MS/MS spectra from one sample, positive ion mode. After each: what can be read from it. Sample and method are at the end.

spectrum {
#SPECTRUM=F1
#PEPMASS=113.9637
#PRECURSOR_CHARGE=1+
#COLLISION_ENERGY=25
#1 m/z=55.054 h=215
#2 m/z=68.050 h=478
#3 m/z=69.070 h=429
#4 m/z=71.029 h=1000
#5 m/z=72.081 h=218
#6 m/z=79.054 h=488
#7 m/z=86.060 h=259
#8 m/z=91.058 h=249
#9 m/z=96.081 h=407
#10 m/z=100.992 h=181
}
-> Unassigned. RT 1047 s.

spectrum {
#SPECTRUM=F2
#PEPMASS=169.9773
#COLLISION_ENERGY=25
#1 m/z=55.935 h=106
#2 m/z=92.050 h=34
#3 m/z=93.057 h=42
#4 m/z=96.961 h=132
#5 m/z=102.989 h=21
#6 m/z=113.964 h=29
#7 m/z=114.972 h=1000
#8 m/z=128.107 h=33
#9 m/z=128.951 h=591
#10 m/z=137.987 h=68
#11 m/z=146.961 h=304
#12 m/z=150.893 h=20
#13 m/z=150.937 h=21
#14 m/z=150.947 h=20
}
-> Reads as inorganic or metal-containing ion. RT 1047 s.

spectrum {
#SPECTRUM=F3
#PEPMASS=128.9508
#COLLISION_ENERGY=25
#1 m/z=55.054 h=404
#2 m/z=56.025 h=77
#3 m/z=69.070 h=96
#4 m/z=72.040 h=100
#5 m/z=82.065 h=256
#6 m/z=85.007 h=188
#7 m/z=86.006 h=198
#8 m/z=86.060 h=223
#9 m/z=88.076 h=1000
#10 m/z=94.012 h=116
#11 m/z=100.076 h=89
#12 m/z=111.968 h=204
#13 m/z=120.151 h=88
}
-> Unknown. RT 1047 s.

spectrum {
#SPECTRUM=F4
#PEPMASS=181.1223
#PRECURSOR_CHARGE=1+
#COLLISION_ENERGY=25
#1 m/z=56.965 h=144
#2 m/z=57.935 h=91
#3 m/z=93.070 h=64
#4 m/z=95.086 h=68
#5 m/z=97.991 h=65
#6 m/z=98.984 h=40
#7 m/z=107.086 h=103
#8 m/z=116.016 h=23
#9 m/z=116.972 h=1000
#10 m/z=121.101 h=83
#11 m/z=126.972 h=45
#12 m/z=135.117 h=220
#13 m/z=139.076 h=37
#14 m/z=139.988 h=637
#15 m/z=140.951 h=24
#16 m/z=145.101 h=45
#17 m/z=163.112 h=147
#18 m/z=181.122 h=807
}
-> [M+H]+ of C11H16O2, probably Dihydroactinidiolide, CC1(C)CCCC2(C)OC(=O)C=C12. Some main peaks are unassigned, so the spectrum may be mixed. RT 1048 s.

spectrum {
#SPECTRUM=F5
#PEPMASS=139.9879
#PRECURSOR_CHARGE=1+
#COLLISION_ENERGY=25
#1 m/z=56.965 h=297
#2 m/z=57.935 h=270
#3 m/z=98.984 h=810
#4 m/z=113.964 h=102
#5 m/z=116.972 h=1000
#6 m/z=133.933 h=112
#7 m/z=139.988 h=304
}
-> Reads as inorganic or metal-containing ion. RT 1052 s.

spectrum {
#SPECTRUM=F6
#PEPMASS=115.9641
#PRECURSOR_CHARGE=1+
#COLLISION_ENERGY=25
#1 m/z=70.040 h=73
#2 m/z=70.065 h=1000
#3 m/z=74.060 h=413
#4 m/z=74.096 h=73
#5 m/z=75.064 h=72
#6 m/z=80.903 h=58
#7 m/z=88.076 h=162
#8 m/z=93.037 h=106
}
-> Unknown. RT 1054 s.

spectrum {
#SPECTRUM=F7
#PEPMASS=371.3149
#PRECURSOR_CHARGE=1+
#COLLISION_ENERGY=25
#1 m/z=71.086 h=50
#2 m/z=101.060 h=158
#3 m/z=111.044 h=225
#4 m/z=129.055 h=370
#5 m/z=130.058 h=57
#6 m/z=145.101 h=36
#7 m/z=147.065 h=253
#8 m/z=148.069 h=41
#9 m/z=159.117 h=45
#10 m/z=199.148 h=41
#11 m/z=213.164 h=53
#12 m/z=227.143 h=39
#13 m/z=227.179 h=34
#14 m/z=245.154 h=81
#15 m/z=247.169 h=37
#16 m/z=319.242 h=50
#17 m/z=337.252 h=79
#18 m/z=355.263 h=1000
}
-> C22H43O4+; most likely C22H42O4 as [M+H]+. No structure assigned. Class: Fatty Acyls. RT 1054 s.
Candidates for C22H42O4 [M+H]+, with the chance of each: Di(2-ethylhexyl) adipate, CCCCC(CC)COC(=O)CCCCC(=O)OCC(CC)CCCC 0.18 | Dioctyl adipate, CCCCCCCCOC(=O)CCCCC(=O)OCCCCCCCC 0.07 | not listed 0.75
Annotated peaks: 71.086 = C5H11+ | 101.060 = C5H9O2+ | 111.044 = C6H7O2+ | 129.055 = C6H9O3+ | 147.065 = C6H11O4+ | 159.117 = C12H15+ | 199.148 = C15H19+

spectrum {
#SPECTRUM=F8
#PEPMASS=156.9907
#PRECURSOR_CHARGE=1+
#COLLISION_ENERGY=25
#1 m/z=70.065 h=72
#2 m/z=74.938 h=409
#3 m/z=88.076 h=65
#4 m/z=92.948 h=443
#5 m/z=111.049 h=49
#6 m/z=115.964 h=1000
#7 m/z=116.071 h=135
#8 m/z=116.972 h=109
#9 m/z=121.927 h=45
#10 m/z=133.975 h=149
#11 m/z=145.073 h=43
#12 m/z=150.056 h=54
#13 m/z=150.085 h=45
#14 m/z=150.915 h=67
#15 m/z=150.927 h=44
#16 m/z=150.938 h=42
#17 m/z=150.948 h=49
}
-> Reads as inorganic or metal-containing ion. RT 1055 s.

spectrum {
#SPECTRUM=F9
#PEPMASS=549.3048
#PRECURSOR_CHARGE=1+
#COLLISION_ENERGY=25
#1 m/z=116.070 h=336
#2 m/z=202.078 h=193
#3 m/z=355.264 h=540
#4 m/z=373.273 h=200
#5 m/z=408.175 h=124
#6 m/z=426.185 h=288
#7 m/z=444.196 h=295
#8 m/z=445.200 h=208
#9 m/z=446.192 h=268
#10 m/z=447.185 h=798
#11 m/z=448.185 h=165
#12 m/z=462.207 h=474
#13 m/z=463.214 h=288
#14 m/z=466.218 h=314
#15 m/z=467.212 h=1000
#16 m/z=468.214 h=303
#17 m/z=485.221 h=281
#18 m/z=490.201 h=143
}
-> Composition C30H45O9+; not identified further. Another ion of the same compound would help confirm this. Some main peaks are unassigned, so the spectrum may be mixed. RT 1056 s.

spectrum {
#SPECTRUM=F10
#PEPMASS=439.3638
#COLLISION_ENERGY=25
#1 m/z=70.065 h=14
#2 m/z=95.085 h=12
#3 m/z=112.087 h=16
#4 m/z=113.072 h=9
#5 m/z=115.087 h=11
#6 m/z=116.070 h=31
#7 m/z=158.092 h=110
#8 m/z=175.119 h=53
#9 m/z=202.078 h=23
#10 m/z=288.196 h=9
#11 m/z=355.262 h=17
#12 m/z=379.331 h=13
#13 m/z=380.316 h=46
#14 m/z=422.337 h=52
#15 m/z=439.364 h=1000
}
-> A weak lead: FA 18:1 amide of arginine, C24H46N4O3, [M+H]+. RT 1056 s.
Annotated peaks: 70.065 = C4H8N+ | 95.085 = C7H11+ | 112.087 = C5H10N3+ | 113.072 = C5H9N2O+ | 115.087 = C5H11N2O+ | 116.070 = C5H10NO2+ | 158.092 = C6H12N3O2+ | 175.119 = C6H15N4O2+ | 379.331 = C23H43N2O2+ (loss of CH4N2O) | 380.316 = C23H42NO3+ (loss of CH5N3) | 422.337 = C24H44N3O3+ (loss of NH3) | 439.364 = C24H47N4O3+ precursor

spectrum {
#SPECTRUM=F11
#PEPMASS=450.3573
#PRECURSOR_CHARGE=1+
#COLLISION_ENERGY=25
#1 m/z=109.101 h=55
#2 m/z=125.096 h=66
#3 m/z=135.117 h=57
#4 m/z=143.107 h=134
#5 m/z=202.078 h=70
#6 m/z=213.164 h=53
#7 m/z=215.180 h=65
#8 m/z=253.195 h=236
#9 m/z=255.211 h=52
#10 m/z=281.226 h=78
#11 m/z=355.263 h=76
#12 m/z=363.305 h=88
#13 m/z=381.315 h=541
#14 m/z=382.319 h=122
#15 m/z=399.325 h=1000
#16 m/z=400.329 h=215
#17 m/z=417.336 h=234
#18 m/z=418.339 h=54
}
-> Tentative composition C27H48NO4+. This scan alone may not settle the call. RT 1057 s.

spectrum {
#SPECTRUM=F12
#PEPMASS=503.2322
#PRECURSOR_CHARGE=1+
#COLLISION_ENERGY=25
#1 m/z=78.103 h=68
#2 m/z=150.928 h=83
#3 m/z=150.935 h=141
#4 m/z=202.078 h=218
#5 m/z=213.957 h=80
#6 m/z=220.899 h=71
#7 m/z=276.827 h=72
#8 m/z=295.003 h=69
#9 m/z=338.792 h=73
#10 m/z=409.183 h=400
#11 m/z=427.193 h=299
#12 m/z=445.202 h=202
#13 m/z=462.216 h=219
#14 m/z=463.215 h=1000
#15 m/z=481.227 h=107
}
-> Tentative formulas, best first: C33H31N2O3+ (score 0.31, explains 50%). RT 1059 s.

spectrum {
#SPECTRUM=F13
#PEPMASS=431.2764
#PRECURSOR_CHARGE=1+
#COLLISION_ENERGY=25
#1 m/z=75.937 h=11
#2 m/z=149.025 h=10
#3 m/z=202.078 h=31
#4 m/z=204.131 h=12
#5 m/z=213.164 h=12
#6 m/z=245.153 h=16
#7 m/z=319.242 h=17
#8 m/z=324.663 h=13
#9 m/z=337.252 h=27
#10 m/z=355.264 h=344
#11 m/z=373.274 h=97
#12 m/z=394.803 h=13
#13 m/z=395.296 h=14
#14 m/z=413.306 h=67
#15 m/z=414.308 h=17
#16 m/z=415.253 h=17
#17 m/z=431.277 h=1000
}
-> [M+Na]+ of C24H40O5; best candidate, uncertain: cholic acid, CC(CCC(=O)O)C1CCC2C3C(O)CC4CC(O)CCC4(C)C3CC(O)C12C. Class: Steroids and steroid derivatives. RT 1060 s.
Candidates for C24H40O5 [M+Na]+, with the chance of each: cholic acid, CC(CCC(=O)O)C1CCC2C3C(O)CC4CC(O)CCC4(C)C3CC(O)C12C 0.57 | avicholic acid, CC(CCC(=O)O)C1C(O)CC2C3C(O)CC4CC(O)CCC4(C)C3CCC21C 0.07 | 3alpha,11beta,12beta-Trihydroxy-5beta-cholan-24-oic Acid, CC(CCC(=O)O)C1CCC2C3CCC4CC(O)CCC4(C)C3C(O)C(O)C12C 0.05 | 1,3,12-Trihydroxycholan-24-oic acid, CC(CCC(=O)O)C1CCC2C3CCC4CC(O)CC(O)C4(C)C3CC(O)C12C 0.04 | CC(CCC(=O)O)C1CC2C3C(O)CC4CC(O)CCC4(C)C3CC(O)C2(C)C1 0.04 | not listed 0.23
Annotated peaks: 245.153 = C16H21O2+ | 337.252 = C24H33O+ (loss of H7NaO4) | 355.264 = C24H35O2+ (loss of H5NaO3) | 373.274 = C24H37O3+ (loss of H3NaO2) | 431.277 = C24H40NaO5+ precursor

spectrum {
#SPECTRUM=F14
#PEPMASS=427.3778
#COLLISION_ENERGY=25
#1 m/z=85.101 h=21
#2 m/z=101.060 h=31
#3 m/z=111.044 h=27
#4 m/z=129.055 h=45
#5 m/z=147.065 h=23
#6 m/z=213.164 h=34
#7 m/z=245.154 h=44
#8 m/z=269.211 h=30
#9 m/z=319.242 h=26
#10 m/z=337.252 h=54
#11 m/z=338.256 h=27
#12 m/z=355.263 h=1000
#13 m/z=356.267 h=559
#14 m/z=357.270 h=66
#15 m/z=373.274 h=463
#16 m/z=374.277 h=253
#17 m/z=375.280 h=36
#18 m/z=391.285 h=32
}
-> Composition C26H51O4+; not identified further. This scan alone may not settle the call. Some main peaks are unassigned, so the spectrum may be mixed. The spectrum may be mixed. RT 1060 s.

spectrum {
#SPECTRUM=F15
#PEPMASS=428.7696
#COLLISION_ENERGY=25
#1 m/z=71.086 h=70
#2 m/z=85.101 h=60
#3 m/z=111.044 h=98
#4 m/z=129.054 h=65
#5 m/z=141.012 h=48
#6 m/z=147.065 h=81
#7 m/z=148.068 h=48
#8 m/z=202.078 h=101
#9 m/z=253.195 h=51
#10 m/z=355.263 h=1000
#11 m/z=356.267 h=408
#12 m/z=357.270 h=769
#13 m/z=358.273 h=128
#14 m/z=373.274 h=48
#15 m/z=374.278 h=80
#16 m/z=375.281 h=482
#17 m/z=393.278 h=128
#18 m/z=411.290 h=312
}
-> Low-mass fragments fit 129.054 C6H9O3+, 111.044 C6H7O2+, 85.101 C6H13+, 71.086 C5H11+. The spectrum may be mixed. RT 1061 s.

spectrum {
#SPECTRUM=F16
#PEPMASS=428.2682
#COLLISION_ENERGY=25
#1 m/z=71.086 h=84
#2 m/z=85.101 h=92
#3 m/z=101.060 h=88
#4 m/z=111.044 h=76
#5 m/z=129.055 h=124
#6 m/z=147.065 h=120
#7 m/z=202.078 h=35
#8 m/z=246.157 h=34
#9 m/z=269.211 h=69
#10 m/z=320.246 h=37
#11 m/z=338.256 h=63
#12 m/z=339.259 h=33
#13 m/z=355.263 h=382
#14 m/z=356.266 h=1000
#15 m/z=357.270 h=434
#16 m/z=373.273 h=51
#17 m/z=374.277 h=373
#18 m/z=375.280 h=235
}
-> Low-mass fragments fit 147.065 C6H11O4+, 129.055 C6H9O3+, 111.044 C6H7O2+, 101.060 C5H9O2+, 85.101 C6H13+, 71.086 C5H11+. RT 1064 s.

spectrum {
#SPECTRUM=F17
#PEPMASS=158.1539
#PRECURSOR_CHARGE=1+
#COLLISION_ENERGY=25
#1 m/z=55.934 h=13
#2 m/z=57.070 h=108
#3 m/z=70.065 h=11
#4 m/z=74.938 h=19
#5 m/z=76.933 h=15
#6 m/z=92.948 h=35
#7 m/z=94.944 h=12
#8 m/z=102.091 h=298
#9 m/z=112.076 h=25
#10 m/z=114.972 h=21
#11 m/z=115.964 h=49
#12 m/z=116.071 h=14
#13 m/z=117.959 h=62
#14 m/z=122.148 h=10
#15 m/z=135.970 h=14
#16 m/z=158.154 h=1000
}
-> C9H20NO+; most likely C9H19NO as [M+H]+. No structure assigned. RT 1067 s.
Annotated peaks: 57.070 = C4H9+ | 102.091 = C5H12NO+ (loss of C4H8) | 158.154 = C9H20NO+ precursor

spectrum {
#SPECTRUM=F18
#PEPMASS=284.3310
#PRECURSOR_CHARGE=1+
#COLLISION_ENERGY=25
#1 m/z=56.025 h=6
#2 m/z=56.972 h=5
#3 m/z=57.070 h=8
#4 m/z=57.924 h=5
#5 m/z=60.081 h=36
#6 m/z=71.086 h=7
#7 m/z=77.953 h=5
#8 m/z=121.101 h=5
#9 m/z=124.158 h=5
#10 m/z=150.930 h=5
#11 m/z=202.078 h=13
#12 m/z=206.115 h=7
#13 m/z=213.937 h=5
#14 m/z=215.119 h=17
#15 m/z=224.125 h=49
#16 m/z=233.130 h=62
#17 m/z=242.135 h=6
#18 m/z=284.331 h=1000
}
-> Tentative composition C19H42N+. RT 1067 s.

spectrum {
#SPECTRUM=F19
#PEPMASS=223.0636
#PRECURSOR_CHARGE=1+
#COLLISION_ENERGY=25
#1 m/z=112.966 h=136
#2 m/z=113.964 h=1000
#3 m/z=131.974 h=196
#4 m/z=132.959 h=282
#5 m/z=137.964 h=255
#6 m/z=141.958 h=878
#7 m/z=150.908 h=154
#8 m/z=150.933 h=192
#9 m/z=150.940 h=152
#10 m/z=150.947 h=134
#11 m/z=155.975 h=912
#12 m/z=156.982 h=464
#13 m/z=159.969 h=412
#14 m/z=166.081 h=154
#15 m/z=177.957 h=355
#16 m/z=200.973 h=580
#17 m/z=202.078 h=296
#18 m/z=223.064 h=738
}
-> Reads as inorganic or metal-containing ion. This scan alone may not settle the call. RT 1069 s.

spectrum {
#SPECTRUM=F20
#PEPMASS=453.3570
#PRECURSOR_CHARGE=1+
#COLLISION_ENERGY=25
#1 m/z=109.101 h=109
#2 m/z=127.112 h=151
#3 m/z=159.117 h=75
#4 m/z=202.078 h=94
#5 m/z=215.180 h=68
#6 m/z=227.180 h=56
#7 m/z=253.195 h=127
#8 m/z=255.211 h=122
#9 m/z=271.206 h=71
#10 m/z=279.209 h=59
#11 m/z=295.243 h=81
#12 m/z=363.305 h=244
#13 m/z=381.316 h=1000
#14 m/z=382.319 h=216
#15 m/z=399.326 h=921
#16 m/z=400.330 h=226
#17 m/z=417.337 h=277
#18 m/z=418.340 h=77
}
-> [M+H]+ of C27H48O5; a weak lead is 5beta-cholestane-3alpha,7alpha,12alpha,24,26-pentol, CC(CO)C(O)CCC(C)C1CCC2C3C(O)CC4CC(O)CCC4(C)C3CC(O)C12C or something close to it. Class: Steroids and steroid derivatives. RT 1073 s.
Annotated peaks: 109.101 = C8H13+ | 127.112 = C8H15O+ | 159.117 = C12H15+ | 215.180 = C16H23+ | 227.180 = C17H23+ | 363.305 = C27H39+ (loss of H10O5) | 381.316 = C27H41O+ (loss of H8O4) | 399.326 = C27H43O2+ (loss of 3 H2O) | 417.337 = C27H45O3+ (loss of 2 H2O)

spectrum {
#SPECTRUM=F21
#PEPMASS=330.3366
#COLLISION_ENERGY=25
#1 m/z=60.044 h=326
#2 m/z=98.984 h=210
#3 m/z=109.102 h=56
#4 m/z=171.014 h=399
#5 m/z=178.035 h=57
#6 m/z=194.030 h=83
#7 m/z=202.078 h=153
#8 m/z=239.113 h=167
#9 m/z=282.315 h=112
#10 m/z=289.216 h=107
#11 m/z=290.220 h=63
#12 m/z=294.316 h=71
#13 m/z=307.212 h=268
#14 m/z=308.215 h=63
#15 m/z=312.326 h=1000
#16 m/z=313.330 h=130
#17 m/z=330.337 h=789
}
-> Tentative composition C20H44NO2+. RT 1076 s.
Annotated peaks: 60.044 = C2H6NO+ | 109.102 = C8H13+ | 282.315 = C19H40N+ (loss of CH4O2) | 294.316 = C20H40N+ (loss of 2 H2O) | 312.326 = C20H42NO+ (loss of H2O) | 330.337 = C20H44NO2+ precursor

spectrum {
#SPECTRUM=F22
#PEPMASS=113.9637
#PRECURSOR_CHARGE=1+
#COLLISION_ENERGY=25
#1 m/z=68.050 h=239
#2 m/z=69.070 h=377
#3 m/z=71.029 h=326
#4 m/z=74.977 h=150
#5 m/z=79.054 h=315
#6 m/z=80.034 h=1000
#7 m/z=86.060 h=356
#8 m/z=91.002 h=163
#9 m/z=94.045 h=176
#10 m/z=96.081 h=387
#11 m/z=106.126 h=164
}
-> Not annotated. RT 1082 s.

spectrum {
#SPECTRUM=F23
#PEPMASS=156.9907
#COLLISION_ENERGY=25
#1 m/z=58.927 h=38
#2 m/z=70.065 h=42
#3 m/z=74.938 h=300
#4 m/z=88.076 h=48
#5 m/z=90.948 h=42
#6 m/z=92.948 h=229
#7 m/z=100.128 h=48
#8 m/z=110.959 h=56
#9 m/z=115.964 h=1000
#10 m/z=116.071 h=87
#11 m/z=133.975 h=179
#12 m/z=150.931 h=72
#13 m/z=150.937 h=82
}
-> Reads as inorganic or metal-containing ion. RT 1083 s.

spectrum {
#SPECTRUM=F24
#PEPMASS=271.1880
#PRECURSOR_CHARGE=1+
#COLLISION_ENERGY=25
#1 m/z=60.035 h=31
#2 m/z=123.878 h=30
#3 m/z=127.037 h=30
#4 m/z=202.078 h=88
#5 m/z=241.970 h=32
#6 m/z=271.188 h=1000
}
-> Composition C13H28NaO4+; not identified further. Another ion of the same compound would help confirm this. RT 1083 s.

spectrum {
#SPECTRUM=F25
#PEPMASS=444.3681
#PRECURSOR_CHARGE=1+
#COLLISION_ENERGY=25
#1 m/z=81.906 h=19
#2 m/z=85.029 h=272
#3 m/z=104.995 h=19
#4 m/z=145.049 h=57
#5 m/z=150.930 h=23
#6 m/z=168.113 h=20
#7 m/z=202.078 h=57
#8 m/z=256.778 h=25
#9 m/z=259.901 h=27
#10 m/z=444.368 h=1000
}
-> Tentative composition C25H50NO5+. RT 1083 s.
Annotated peaks: 85.029 = C4H5O2+ | 145.049 = C6H9O4+ | 444.368 = C25H50NO5+ precursor

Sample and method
Sample origin: Homo sapiens
MS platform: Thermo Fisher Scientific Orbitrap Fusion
Extract: methanol
Material: infant stool
Clinical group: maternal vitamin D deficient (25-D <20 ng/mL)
Run details: chromatography: Reversed phase; Phenomenex Luna C18 (100 mm x 1 mm, 3-micron, 100 angstrom Pore); vitamin d status: Low; sample source: Infant Stool MS Ionization
Project: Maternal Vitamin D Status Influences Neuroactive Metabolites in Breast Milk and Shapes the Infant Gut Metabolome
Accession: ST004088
